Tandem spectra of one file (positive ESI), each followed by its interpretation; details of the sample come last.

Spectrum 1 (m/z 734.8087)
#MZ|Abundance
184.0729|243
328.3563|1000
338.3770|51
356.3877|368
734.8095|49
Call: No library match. Tentative formulas, best first: C50H104NO+ (84% of fragment height). If C50H104NO+: fragments: 356.3877 C23H50NO+, 338.3770 C23H48N+, 328.3563 C21H46NO+. RT = 4627 s

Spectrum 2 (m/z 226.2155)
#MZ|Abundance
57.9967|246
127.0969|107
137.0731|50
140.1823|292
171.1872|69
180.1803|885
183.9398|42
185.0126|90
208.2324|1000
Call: Best ion formula, uncertain: C14H28NO+. This scan alone may not settle the call. Much of the strong signal is not assigned to this ion. RT = 4549 s

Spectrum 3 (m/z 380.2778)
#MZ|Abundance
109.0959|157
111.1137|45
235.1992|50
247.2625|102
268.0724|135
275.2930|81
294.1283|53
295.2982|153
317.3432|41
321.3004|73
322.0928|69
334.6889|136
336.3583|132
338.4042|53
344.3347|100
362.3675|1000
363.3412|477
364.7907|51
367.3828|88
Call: Best ion formula, uncertain: C22H38NO4+. RT = 4645 s

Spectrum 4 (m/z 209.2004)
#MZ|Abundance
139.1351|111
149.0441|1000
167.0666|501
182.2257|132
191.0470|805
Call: The ion is C13H25N2+. This scan alone may not settle the call. Much of the strong signal is not assigned to this ion. RT = 4650 s

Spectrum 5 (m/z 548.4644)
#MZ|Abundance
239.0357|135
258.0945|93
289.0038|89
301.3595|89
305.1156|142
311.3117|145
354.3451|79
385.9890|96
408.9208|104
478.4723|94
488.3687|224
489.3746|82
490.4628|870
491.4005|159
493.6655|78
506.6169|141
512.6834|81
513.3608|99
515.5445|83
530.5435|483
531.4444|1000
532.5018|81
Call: Best ion formula, uncertain: C34H62NO4+. RT = 4692 s

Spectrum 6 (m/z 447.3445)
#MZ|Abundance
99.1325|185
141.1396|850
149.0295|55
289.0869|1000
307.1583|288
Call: Best ion formula, uncertain: C28H47O4+. This scan alone may not settle the call. Much of the strong signal is not assigned to this ion. RT = 4634 s

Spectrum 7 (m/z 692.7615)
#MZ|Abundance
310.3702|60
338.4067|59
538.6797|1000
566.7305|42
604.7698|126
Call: Reads as inorganic or metal-containing ion. This scan alone may not settle the call. Estimated probability 0.78. RT = 4669 s

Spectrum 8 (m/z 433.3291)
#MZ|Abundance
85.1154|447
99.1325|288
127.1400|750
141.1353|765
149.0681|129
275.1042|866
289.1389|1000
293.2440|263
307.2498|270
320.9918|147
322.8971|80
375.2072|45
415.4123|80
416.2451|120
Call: Best ion formula, uncertain: C27H45O4+. This scan alone may not settle the call. Much of the strong signal is not assigned to this ion. RT = 4694 s

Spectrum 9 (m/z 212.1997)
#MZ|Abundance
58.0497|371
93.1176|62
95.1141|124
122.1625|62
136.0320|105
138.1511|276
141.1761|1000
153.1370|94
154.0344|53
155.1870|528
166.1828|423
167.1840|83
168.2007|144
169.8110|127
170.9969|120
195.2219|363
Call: Best ion formula, uncertain: C13H26NO+. This scan alone may not settle the call. RT = 4581 s

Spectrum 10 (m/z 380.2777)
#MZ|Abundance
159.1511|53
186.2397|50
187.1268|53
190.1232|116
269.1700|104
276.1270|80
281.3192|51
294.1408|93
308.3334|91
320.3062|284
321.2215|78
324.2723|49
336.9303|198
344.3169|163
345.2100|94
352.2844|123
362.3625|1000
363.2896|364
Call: Best ion formula, uncertain: C22H38NO4+. This scan alone may not settle the call. RT = 4708 s

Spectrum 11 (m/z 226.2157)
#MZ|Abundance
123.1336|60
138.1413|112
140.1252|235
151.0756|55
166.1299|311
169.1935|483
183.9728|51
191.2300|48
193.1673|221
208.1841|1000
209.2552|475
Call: Best ion formula, uncertain: C14H28NO+. This ion alone may not settle the call. RT = 4615 s

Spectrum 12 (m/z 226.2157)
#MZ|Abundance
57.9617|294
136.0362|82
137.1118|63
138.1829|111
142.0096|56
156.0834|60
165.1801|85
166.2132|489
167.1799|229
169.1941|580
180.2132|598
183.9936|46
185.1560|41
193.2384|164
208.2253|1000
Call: Best ion formula, uncertain: C14H28NO+. This scan alone may not settle the call. Much of the strong signal is not assigned to this ion. RT = 4675 s

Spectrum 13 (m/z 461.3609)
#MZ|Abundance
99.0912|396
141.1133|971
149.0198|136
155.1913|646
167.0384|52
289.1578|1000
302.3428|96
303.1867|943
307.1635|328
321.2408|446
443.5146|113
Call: Best ion formula, uncertain: C29H49O4+. This ion alone may not settle the call. Much of the strong signal is not assigned to this ion. RT = 4627 s

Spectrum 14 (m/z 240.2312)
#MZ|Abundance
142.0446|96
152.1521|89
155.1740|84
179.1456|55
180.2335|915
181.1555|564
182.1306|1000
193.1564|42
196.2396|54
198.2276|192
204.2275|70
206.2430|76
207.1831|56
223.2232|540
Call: Best ion formula, uncertain: C15H30NO+. This scan alone may not settle the call. RT = 4725 s

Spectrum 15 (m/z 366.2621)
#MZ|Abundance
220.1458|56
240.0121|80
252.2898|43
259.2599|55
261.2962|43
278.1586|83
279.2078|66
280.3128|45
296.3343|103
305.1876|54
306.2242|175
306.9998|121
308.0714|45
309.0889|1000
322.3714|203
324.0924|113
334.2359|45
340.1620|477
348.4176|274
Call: Best ion formula, uncertain: C21H36NO4+. Much of the strong signal is not assigned to this ion. RT = 4700 s

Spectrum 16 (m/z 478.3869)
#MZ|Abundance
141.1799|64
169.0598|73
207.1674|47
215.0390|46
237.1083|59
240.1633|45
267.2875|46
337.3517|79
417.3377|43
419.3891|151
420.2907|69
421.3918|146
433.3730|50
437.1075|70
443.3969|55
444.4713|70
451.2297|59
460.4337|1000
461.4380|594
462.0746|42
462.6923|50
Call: Best ion formula, uncertain: C29H52NO4+. This scan alone may not settle the call. RT = 4608 s

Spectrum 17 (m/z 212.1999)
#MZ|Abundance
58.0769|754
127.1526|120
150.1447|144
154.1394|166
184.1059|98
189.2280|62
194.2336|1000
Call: Best ion formula, uncertain: C13H26NO+. RT = 4641 s

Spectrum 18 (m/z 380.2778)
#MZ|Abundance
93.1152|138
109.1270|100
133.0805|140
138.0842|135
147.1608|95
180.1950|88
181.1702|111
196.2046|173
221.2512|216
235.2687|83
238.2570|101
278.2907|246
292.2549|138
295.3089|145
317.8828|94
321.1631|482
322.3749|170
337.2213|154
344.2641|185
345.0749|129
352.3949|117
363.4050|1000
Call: Best ion formula, uncertain: C22H38NO4+. RT = 4583 s

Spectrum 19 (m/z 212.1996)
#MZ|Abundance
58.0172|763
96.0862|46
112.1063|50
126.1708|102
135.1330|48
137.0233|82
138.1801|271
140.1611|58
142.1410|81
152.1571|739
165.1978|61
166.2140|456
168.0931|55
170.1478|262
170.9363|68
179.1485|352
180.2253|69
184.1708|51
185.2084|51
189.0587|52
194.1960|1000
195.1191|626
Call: Best ion formula, uncertain: C13H26NO+. Much of the strong signal is not assigned to this ion. RT = 4706 s

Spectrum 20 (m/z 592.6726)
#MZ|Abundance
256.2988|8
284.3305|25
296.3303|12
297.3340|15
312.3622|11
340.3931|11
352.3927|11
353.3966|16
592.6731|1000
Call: Best ion formula, uncertain: C41H86N+. Estimated probability 0.78. RT = 4550 s.
Peaks: 592.6731 precursor; 352.3927 C24H50N+; 340.3931 C23H50N+; 312.3622 C21H46N+; 296.3303 C20H42N+; 284.3305 C19H42N+; 256.2988 C17H38N+
Possible structures for C41H86N [M]+ (probability): docosyl-heptadecyl-dimethylazanium, CCCCCCCCCCCCCCCCCCCCCC[N+](C)(C)CCCCCCCCCCCCCCCCC, p=0.18; butyl-methyl-dioctadecylazanium, CCCCCCCCCCCCCCCCCC[N+](C)(CCCC)CCCCCCCCCCCCCCCCCC, p=0.14; something else, p=0.68

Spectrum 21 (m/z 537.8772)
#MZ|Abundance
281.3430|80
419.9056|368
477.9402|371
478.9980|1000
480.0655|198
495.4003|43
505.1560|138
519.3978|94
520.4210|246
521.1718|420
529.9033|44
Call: Reads as inorganic or metal-containing ion. This scan alone may not settle the call. Estimated probability 0.78. RT = 4684 s

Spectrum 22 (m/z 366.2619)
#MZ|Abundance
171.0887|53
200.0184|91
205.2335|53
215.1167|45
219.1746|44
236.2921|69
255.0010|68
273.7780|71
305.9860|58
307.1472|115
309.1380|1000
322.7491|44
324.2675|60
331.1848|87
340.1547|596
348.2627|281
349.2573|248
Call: Best ion formula, uncertain: C21H36NO4+. This scan alone may not settle the call. Much of the strong signal is not assigned to this ion. RT = 4635 s

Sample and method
Source: Homo sapiens
Acquired on: LTQ Orbitrap Velos
Study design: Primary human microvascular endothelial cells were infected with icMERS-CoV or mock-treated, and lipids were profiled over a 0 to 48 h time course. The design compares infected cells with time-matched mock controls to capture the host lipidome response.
Sample: extract: MPLEx chloroform phase (lipids); treatment: mock infection; material: primary human microvascular endothelial cells; time: 0 h; method: lipidomics, positive mode, HSS T3 column, LTQ Orbitrap Velos
Dataset: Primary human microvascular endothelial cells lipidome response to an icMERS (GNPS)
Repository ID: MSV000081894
